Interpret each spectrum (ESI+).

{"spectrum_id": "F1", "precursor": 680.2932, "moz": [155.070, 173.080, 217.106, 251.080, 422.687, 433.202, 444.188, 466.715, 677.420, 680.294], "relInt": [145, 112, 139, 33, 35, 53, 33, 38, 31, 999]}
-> Formula candidates: C33H46NO14+ 0.09. Eluted at 6.9 min.

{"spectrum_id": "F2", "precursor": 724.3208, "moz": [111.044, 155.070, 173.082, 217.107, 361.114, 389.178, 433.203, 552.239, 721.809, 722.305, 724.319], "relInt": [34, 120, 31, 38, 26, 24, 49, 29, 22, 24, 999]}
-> Formula candidates: C35H50NO15+ 0.12. Eluted at 6.9 min.

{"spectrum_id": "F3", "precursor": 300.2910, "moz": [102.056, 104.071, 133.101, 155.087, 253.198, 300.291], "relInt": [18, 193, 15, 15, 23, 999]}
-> Likely formula C18H37NO2 ([M+H]+, ion C18H38NO2+). Eluted at 7.1 min.
Peak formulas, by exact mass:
- 102.056 = C4H8NO2+
- 104.071 = C4H10NO2+
- 133.101 = C10H13+
- 300.291 = C18H38NO2+ precursor

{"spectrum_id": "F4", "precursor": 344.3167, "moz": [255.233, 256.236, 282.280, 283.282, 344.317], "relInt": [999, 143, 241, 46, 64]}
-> Tentative composition C20H42NO3+. Eluted at 7.1 min.
Peak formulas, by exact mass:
- 255.233 = C16H31O2+ loss of C4H11NO
- 282.280 = C18H36NO+ loss of C2H6O2
- 344.317 = C20H42NO3+ precursor

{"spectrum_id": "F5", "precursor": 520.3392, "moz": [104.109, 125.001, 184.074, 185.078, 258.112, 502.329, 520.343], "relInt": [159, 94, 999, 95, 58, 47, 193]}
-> Likely formula C26H50NO7P ([M+H]+, ion C26H51NO7P+). Class: Glycerophospholipids. Eluted at 7.3 min.
Peak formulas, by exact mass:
- 104.109 = C5H14NO+
- 125.001 = C2H6O4P+
- 502.329 = C26H49NO6P+ loss of H2O
- 520.343 = C26H51NO7P+ precursor

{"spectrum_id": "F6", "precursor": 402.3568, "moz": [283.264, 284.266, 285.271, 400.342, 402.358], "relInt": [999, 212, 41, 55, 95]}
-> [M]+ of C23H48NO4; probably 2-hexadecanoyloxyethyl-bis(2-hydroxyethyl)-methylazanium, CCCCCCCCCCCCCCCC(=O)OCC[N+](C)(CCO)CCO or a near isomer. Eluted at 7.7 min.
Chance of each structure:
- 2-hexadecanoyloxyethyl-bis(2-hydroxyethyl)-methylazanium, CCCCCCCCCCCCCCCC(=O)OCC[N+](C)(CCO)CCO as [M]+: 70%
- 2-[2-[2-(methylamino)ethoxy]ethoxy]ethyl hexadecanoate, CCCCCCCCCCCCCCCC(=O)OCCOCCOCCNC as [M+H]+: 3%
- something else: 27%
Peak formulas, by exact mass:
- 283.264 = C18H35O2+
- 402.358 = C23H48NO4+ precursor

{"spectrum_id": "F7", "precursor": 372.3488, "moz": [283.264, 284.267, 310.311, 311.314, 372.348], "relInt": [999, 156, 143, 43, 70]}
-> Likely formula C22H45NO3 ([M+H]+, ion C22H46NO3+). Eluted at 7.8 min.
Chance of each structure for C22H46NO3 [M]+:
- 2-hexadecanoyloxyethyl-(2-hydroxyethyl)-dimethylazanium, CCCCCCCCCCCCCCCC(=O)OCC[N+](C)(C)CCO: 11%
- something else: 89%
Peak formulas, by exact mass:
- 283.264 = C18H35O2+ loss of C4H11NO
- 310.311 = C20H40NO+ loss of C2H6O2
- 372.348 = C22H46NO3+ precursor

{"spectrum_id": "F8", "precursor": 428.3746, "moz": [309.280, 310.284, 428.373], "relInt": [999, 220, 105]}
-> Tentatively CCCCCCCCC=CCCCCCCCC(=O)OCC[N+](C)(CCO)CCO or a related isomer (C25H50NO4, [M]+). Eluted at 7.8 min.
Chance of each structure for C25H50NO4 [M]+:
- CCCCCCCCC=CCCCCCCCC(=O)OCC[N+](C)(CCO)CCO: 59%
- something else: 41%
Peak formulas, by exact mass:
- 309.280 = C20H37O2+
- 428.373 = C25H50NO4+ precursor

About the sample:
Species named by the depositors: Homo sapiens
MS platform: maXis
Health: no asthma
Material: child mattress dust
Title: Mattress Dust
Accession: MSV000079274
